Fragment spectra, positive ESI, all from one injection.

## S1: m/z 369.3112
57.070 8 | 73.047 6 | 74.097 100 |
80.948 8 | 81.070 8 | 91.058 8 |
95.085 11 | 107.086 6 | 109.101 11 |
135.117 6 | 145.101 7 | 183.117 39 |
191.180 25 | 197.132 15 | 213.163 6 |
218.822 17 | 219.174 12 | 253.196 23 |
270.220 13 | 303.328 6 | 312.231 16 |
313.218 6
Tentative composition C21H41N2O3+. Another ion of the same compound would help confirm this. Estimated probability 0.58. Retention 5.4 min.
Peak assignments: 57.070: C4H9+; 74.097: C4H12N+; 81.070: C6H9+; 95.085: C7H11+; 107.086: C8H11+; 109.101: C8H13+; 145.101: C11H13+; 183.117: C14H15+; 191.180: C14H23+; 197.132: C15H17+

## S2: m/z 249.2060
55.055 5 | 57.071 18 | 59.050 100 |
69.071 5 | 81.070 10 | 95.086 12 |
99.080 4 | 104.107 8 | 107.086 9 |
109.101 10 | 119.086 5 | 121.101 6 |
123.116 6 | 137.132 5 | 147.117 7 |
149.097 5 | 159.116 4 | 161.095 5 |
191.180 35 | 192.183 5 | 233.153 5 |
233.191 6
Ion C13H29O4+, likely [M+H]+ of C13H28O4; structure open. Class: Organooxygen compounds. Estimated probability 0.86. Retention 5.5 min.
Peak assignments: 55.055: C4H7+; 57.071: C4H9+; 59.050: C3H7O+; 69.071: C5H9+; 81.070: C6H9+; 95.086: C7H11+; 99.080: C6H11O+; 107.086: C8H11+; 109.101: C8H13+; 119.086: C9H11+; 123.116: C9H15+; 137.132: C10H17+; 147.117: C11H15+

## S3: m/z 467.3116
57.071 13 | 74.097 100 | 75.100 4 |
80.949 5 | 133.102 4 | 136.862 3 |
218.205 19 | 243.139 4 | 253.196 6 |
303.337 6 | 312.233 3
Tentative composition C28H44NaO4+. Another ion of the same compound would help confirm this. Some main peaks are unassigned, so the spectrum may be mixed. Retention 5.5 min.

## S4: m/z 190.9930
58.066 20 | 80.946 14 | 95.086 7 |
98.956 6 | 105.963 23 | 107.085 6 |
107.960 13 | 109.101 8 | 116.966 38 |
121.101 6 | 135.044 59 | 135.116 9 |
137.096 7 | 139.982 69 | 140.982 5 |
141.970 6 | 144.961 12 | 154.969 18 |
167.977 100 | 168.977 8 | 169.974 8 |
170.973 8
Likely inorganic or metal-containing ion. Estimated probability 0.80. Retention 5.6 min.

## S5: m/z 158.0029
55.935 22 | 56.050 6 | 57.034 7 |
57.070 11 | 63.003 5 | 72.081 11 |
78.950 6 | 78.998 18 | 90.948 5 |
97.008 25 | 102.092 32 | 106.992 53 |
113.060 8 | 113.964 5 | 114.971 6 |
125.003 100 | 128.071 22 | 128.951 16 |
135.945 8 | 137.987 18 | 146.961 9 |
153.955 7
No confident match or formula. Retention 5.6 min.

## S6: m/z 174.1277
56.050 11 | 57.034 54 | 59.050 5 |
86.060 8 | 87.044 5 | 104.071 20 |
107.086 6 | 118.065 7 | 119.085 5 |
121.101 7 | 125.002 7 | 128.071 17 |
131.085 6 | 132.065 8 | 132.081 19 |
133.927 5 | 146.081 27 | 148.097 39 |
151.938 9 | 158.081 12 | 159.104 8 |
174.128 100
Tentative composition C12H16N+. Some main peaks are unassigned, so the spectrum may be mixed. Retention 5.6 min.

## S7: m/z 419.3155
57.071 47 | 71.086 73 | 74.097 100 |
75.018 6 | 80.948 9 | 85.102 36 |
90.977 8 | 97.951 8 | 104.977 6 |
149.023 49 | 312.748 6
The ion is C26H43O4+. Class: Benzene and substituted derivatives. Estimated probability 1.00. Retention 5.6 min.
Peak assignments: 57.071: C4H9+; 71.086: C5H11+; 85.102: C6H13+; 149.023: C8H5O3+

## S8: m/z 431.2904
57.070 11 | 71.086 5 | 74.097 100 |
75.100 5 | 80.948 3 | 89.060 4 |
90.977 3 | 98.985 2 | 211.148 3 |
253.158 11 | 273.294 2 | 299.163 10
Tentative composition C25H39N2O4+. Another ion of the same compound would help confirm this. Estimated probability 0.88. Retention 5.7 min.
Peak assignments: 57.070: C4H9+; 71.086: C5H11+; 74.097: C4H12N+

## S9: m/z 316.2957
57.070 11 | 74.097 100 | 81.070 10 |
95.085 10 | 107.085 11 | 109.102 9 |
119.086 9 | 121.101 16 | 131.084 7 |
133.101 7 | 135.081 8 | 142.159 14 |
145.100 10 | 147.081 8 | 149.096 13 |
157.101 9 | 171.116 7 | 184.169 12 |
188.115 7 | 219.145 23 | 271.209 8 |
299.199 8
By mass alone: 142.159 C9H20N+, 109.102 C8H13+, 107.085 C8H11+, 95.085 C7H11+, 81.070 C6H9+, 74.097 C4H12N+. Formula candidates: C17H38N3O2+ (score 0.28, explains 60%). Retention 5.7 min.

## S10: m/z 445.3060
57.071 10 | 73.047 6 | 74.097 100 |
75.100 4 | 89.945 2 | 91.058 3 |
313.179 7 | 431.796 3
Tentative composition C26H41N2O4+. Another ion of the same compound would help confirm this. Estimated probability 0.76. Retention 5.7 min.
Peak assignments: 57.071: C4H9+; 74.097: C4H12N+; 313.179: C20H25O3+

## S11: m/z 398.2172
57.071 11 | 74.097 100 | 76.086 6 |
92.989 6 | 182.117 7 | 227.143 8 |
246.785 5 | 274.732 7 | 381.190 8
Tentative composition C20H32NO7+. Estimated probability 0.84. Retention 5.7 min.
Peak assignments: 57.071: C4H9+; 74.097: C4H12N+; 182.117: C10H16NO2+

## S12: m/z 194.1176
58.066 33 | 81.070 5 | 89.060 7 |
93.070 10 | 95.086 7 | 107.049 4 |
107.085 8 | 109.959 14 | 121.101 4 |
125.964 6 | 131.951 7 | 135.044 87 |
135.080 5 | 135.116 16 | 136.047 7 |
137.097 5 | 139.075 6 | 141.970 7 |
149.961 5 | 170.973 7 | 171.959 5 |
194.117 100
Ion C11H16NO2+, likely [M+H]+ of C11H15NO2; structure open. Estimated probability 0.81. Retention 5.7 min.
Peak assignments: 58.066: C3H8N+; 81.070: C6H9+; 93.070: C7H9+; 95.086: C7H11+ (loss of C4H5NO2); 107.049: C7H7O+ (loss of C4H9NO); 107.085: C8H11+ (loss of C3H5NO2); 135.044: C8H7O2+ (loss of C3H9N); 135.080: C9H11O+ (loss of C2H5NO); 137.097: C9H13O+ (loss of C2H3NO); 139.075: C8H11O2+ (loss of C3H5N); 194.117: C11H16NO2+ (precursor)

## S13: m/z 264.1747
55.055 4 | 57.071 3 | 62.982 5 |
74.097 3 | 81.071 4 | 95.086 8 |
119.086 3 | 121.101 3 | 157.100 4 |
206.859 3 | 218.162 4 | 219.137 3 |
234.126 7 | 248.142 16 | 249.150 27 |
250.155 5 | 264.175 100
Ion C19H22N+, likely [M+H]+ of C19H21N; structure open. Retention 5.8 min.

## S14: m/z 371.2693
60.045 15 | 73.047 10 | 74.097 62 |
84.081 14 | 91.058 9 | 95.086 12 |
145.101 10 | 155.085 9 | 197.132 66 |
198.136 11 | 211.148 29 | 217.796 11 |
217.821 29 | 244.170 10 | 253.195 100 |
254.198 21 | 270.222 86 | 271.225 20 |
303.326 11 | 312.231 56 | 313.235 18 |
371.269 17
Tentative composition C23H35N2O2+. Estimated probability 0.57. Retention 5.8 min.
Peak assignments: 60.045: C2H6NO+; 74.097: C4H12N+; 84.081: C5H10N+; 95.086: C7H11+; 145.101: C11H13+; 155.085: C12H11+; 197.132: C15H17+; 211.148: C16H19+; 244.170: C16H22NO+; 253.195: C19H25+; 270.222: C19H28N+; 371.269: C23H35N2O2+ (precursor)

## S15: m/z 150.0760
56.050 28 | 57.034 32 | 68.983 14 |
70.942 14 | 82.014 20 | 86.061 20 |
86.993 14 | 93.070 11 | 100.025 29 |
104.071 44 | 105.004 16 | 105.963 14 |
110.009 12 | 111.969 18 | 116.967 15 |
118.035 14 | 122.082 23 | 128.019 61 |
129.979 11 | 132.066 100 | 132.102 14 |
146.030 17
Ion C5H12NO4+, likely [M+H]+ of C5H11NO4; structure open. Retention 5.9 min.

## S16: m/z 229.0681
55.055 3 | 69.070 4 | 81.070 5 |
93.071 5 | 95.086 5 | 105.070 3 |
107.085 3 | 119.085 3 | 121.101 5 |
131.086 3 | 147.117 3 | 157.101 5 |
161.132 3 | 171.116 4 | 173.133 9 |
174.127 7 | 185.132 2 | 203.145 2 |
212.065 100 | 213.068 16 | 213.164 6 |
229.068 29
Tentative composition C14H13OS+. This spectrum alone may not be enough to confirm it. Estimated probability 0.70. Retention 5.9 min.
Peak assignments: 81.070: C6H9+; 93.071: C7H9+; 157.101: C12H13+ (loss of C2OS); 212.065: C14H12S+•; 229.068: C14H13OS+ (precursor)
Ranked candidates for C14H12OS [M+H]+: 2,8-dimethyldibenzothiophene 5-oxide, Cc1ccc2c(c1)-c1cc(C)ccc1S2=O (0.11); 2-methyl-9H-thioxanthene 10-oxide, Cc1ccc2c(c1)Cc1ccccc1S2=O (0.03); other (0.86)

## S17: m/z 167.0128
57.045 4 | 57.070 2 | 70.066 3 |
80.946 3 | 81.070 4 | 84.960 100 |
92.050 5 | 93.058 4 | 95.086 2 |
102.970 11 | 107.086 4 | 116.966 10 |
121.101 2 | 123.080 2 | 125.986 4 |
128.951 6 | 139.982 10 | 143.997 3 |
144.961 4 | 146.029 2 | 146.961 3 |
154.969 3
Likely inorganic or metal-containing ion. Estimated probability 0.80. Retention 5.9 min.

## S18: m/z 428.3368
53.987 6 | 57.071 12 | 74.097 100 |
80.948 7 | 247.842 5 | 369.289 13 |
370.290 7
Tentative composition C24H46NO5+. Estimated probability 0.83. Retention 5.9 min.
Peak assignments: 57.071: C4H9+; 74.097: C4H12N+

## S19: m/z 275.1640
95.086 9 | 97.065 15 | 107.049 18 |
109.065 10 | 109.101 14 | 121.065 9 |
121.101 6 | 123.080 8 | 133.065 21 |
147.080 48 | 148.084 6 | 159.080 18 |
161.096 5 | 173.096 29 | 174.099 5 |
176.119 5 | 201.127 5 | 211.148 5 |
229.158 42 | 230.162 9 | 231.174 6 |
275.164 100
Tentatively Podocarpic acid, CC1(C(=O)O)CCCC2(C)c3cc(O)ccc3CCC12 or a related isomer (C17H22O3, [M+H]+). Estimated probability 0.51. Retention 6.0 min.
Peak assignments: 95.086: C7H11+; 97.065: C6H9O+; 107.049: C7H7O+; 109.065: C7H9O+; 109.101: C8H13+; 121.065: C8H9O+; 123.080: C8H11O+; 133.065: C9H9O+; 147.080: C10H11O+; 159.080: C11H11O+; 161.096: C11H13O+; 173.096: C12H13O+; 176.119: C12H16O+•; 201.127: C14H17O+ (loss of C3H6O2); 211.148: C16H19+ (loss of CH2O2 + H2O); 229.158: C16H21O+ (loss of CH2O2); 231.174: C16H23O+ (loss of CO2); 275.164: C17H23O3+ (precursor)
Ranked candidates for C17H22O3 [M+H]+: Podocarpic acid, CC1(C(=O)O)CCCC2(C)c3cc(O)ccc3CCC12 (0.33); 13-Hydroxy-8,11,13-podocarpatrien-18-oic acid, CC1(C(=O)O)CCCC2(C)c3ccc(O)cc3CCC12 (0.16); other (0.51)

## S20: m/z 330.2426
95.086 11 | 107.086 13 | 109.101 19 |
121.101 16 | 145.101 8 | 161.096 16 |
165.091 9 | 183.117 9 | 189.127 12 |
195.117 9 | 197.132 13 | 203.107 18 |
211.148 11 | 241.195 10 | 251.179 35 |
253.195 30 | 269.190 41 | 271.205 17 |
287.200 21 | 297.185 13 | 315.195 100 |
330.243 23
Tentative composition C21H32NO2+. Estimated probability 0.76. Retention 6.0 min.
Peak assignments: 95.086: C7H11+; 107.086: C8H11+; 109.101: C8H13+; 145.101: C11H13+; 161.096: C11H13O+; 165.091: C10H13O2+; 183.117: C14H15+; 189.127: C13H17O+; 197.132: C15H17+; 203.107: C13H15O2+; 211.148: C16H19+; 241.195: C18H25+ (loss of C3H7NO2); 251.179: C19H23+ (loss of C2H9NO2); 253.195: C19H25+ (loss of C2H7NO2); 269.190: C19H25O+ (loss of C2H7NO); 271.205: C19H27O+ (loss of C2H5NO); 287.200: C19H27O2+ (loss of C2H5N); 330.243: C21H32NO2+ (precursor)

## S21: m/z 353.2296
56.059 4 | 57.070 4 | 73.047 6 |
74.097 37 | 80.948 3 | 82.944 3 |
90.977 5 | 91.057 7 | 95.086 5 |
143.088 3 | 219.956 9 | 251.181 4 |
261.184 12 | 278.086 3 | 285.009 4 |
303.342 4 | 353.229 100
By mass alone: 95.086 C7H11+, 74.097 C4H12N+. Retention 6.0 min.

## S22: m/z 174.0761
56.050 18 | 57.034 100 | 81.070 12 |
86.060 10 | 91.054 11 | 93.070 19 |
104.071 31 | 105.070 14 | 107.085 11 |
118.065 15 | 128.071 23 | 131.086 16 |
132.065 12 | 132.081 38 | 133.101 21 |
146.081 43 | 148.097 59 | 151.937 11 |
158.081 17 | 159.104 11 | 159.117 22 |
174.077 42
The ion is C7H12NO4+. Retention 6.1 min.

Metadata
Source given for the study: environmental samples
MS platform: Q Exactive HF
Preparation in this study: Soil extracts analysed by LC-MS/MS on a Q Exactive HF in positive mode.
Method: positive mode LC-MS/MS, Q Exactive HF
Setting: forest
Material: forest soil
Study: Tuebingen Forest Soil Meta-Metabolome
